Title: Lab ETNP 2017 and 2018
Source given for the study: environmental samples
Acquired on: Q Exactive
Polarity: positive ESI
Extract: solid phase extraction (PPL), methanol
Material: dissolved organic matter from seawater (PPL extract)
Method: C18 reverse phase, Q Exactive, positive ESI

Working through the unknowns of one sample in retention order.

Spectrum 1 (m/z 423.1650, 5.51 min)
229.122 193 C15H17O2+
271.133 211 C17H19O3+
299.128 231 C18H19O4+
313.144 258 C19H21O4+
331.155 221 C19H23O5+ loss of C2H4O4
341.138 270 C20H21O5+ loss of CH6O4
341.176 197
359.149 371 C20H23O6+ loss of CH2O2 + H2O
359.187 209
377.160 250 C20H25O7+ loss of CH2O2
387.139 282
405.149 461
405.195 187
423.164 999 C21H27O9+ (precursor)
Annotation?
C21H27O9+; most likely C21H26O9 as [M+H]+. No structure assigned. Likely class: Prenol lipids.

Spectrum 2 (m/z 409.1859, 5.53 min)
271.133 592 C17H19O3+
285.113 595
285.149 675 C18H21O3+
299.128 592 C18H19O4+
299.164 644 C19H23O3+
317.139 539 C18H21O5+ loss of C3H8O3
327.159 947 C20H23O4+ loss of CH6O4
345.133 796 C19H21O6+ loss of C2H8O2
345.170 982 C20H25O5+ loss of CH2O2 + H2O
355.154 532 C21H23O5+ loss of 3 H2O
373.166 999
391.130 686
391.180 906
409.188 863 C21H29O8+ (precursor)
Identity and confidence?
C21H29O8+; most likely C21H28O8 as [M+H]+. No structure assigned.

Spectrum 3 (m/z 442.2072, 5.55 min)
315.159 339 C19H23O4+
343.154 724 C20H23O5+ loss of CH9NO4
347.149 340 C19H23O6+ loss of C2H9NO3
361.127 329
361.165 703 C20H25O6+ loss of CH7NO3
371.148 354 C21H23O6+ loss of H9NO3
379.133 424
379.180 434
389.161 907 C21H25O7+ loss of 2 H2O + NH3
401.162 329
407.131 445
407.175 999
425.141 320
425.190 416
What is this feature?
C21H32NO9+; most likely C21H28O9 as [M+NH4]+. No structure assigned.

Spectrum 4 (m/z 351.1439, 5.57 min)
157.101 260 C12H13+
199.112 238 C14H15O+
227.107 255 C15H15O2+
241.122 323 C16H17O2+
245.117 248 C15H17O3+
259.133 322 C16H19O3+ loss of C2H4O4
287.128 541 C17H19O4+ loss of CH2O2 + H2O
287.164 265
305.139 401 C17H21O5+ loss of CH2O2
315.123 297 C18H19O5+ loss of 2 H2O
315.159 326
333.133 561 C18H21O6+ loss of H2O
333.170 409
351.143 999 C18H23O7+ (precursor)
Which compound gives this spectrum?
C18H23O7+; most likely C18H22O7 as [M+H]+. No structure assigned.

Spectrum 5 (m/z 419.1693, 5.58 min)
109.065 68 C7H9O+
119.086 75 C9H11+
157.101 73 C12H13+
253.123 71 C17H17O2+
295.134 71 C19H19O3+
309.149 102 C20H21O3+
313.144 69 C19H21O4+
327.160 115 C20H23O4+ loss of C2H4O4
337.142 79
355.154 171 C21H23O5+ loss of CH2O2 + H2O
373.165 127 C21H25O6+ loss of CH2O2
383.146 94
401.158 242
419.169 999 C22H27O8+ (precursor)
Which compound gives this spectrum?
The ion is C22H27O8+.

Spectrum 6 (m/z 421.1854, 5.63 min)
199.111 172
269.154 174 C18H21O2+
297.149 219 C19H21O3+
311.164 219 C20H23O3+
315.159 187 C19H23O4+
339.160 272 C21H23O4+ loss of CH6O4
357.133 175 C20H21O6+ loss of C2H8O2
357.170 384 C21H25O5+ loss of CH2O2 + H2O
375.140 202
375.185 169
385.166 304 C22H25O6+ loss of 2 H2O
403.136 200
403.179 417
421.188 999 C22H29O8+ (precursor)
Identity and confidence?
C22H29O8+; most likely C22H28O8 as [M+H]+. No structure assigned.

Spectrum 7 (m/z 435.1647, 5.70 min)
183.117 82 C14H15+
297.148 90 C19H21O3+
311.128 83 C19H19O4+
325.144 89 C20H21O4+
343.154 85 C20H23O5+ loss of C2H4O4
353.176 109
371.149 121 C21H23O6+ loss of CH2O2 + H2O
371.186 114
389.156 118
399.133 83
399.187 135
417.147 183
417.195 113
435.163 999 C22H27O9+ (precursor)
Best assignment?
Tentative composition C22H27O9+.

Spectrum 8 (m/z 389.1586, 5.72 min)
145.101 54 C11H13+
237.128 56 C17H17O+
241.123 65 C16H17O2+
251.143 50 C18H19O+
279.138 57 C19H19O2+
283.133 60 C18H19O3+
297.149 77 C19H21O3+ loss of C2H4O4
325.144 85 C20H21O4+ loss of CH2O2 + H2O
325.181 58
343.154 89 C20H23O5+ loss of CH2O2
343.192 49
371.149 180 C21H23O6+ loss of H2O
371.193 81
389.159 999 C21H25O7+ (precursor)
Best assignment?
Tentative composition C21H25O7+. Another ion of the same compound would help confirm this.

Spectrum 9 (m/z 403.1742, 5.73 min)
107.086 431 C8H11+
225.128 511 C16H17O+
253.122 503 C17H17O2+
267.138 484 C18H19O2+
313.144 515 C19H21O4+ loss of C3H6O3
323.164 463 C21H23O3+ loss of CH4O4
341.138 747 C20H21O5+ loss of C2H6O2
341.176 694 C21H25O4+ loss of CH2O3
343.153 435 C20H23O5+ loss of C2H4O2
359.147 848
359.190 474
369.172 684
387.137 999
387.188 926
Annotation?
Tentative composition C22H27O7+. This scan alone may not settle the call.

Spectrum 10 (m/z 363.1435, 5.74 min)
171.117 154 C13H15+
225.128 140 C16H17O+
229.122 142 C15H17O2+
243.138 134 C16H19O2+
257.117 137 C16H17O3+
271.133 190 C17H19O3+ loss of C2H4O4
299.128 249 C18H19O4+ loss of CH2O2 + H2O
299.165 298
317.139 217 C18H21O5+ loss of CH2O2
317.175 189
327.159 248
345.133 292 C19H21O6+ loss of H2O
345.170 321
363.142 999 C19H23O7+ (precursor)
Annotation?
C19H23O7+; most likely C19H22O7 as [M+H]+. No structure assigned.

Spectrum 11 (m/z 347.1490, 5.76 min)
157.101 159 C12H13+
171.117 129 C13H15+
213.127 117 C15H17O+
241.122 168 C16H17O2+
255.138 197 C17H19O2+ loss of C2H4O4
273.149 126 C17H21O3+ loss of C2H2O3
283.133 184 C18H19O3+ loss of CH2O2 + H2O
283.169 194
301.144 251 C18H21O4+ loss of CH2O2
301.180 145
311.128 117 C19H19O4+ loss of 2 H2O
329.139 279 C19H21O5+ loss of H2O
329.176 238
347.148 999 C19H23O6+ (precursor)
What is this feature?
C19H23O6+; most likely C19H22O6 as [M+H]+. No structure assigned.
Ranked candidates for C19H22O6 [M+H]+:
  Gibberellic acid, C=C1CC23CC1(O)CCC2C12C=CC(O)C(C)(C(=O)O1)C2C3C(=O)O, p=0.09
  Ponalactone A, CC(C)C1OC(=O)C=C2C1=CC1OC(=O)C3(C)C(O)C4OC4C2(C)C13, p=0.06
  none of these, p=0.85

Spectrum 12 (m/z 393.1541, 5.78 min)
157.101 152 C12H13+
241.122 140 C16H17O2+
283.133 192 C18H19O3+
287.128 147 C17H19O4+
301.144 186 C18H21O4+ loss of C2H4O4
311.165 154
329.139 252 C19H21O5+ loss of CH2O2 + H2O
329.175 211
347.149 216 C19H23O6+ loss of CH2O2
357.133 157 C20H21O6+ loss of 2 H2O
357.171 177
375.144 360 C20H23O7+ loss of H2O
375.182 235
393.152 999 C20H25O8+ (precursor)
What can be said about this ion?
C20H25O8+; most likely C20H24O8 as [M+H]+. No structure assigned.

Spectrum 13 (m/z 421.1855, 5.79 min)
119.086 177 C9H11+
171.117 148 C13H15+
241.123 165 C16H17O2+
255.138 151 C17H19O2+
269.153 155 C18H21O2+
297.149 156 C19H21O3+
311.164 199 C20H23O3+
315.159 152 C19H23O4+
339.159 236 C21H23O4+ loss of CH6O4
357.170 322 C21H25O5+ loss of CH2O2 + H2O
375.184 184
385.165 194 C22H25O6+ loss of 2 H2O
403.178 408
421.187 999 C22H29O8+ (precursor)
Which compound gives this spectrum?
C22H29O8+; most likely C22H28O8 as [M+H]+. No structure assigned.

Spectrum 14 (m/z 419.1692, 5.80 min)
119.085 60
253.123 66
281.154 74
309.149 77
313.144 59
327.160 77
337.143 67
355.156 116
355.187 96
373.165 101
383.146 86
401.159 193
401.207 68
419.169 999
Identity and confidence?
Reads as metal adduct ion.

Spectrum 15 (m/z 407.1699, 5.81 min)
229.122 445 C15H17O2+
271.133 409 C17H19O3+
285.148 439 C18H21O3+
299.165 479 C19H23O3+
313.144 434 C19H21O4+ loss of C2H6O4
327.159 753 C20H23O4+ loss of CH4O4
331.155 448 C19H23O5+ loss of C2H4O3
345.133 435 C19H21O6+ loss of C2H6O2
345.170 999 C20H25O5+ loss of CH2O3
355.154 431
363.186 421
373.165 648
391.137 483
391.180 899
Best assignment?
Tentative composition C21H27O8+.
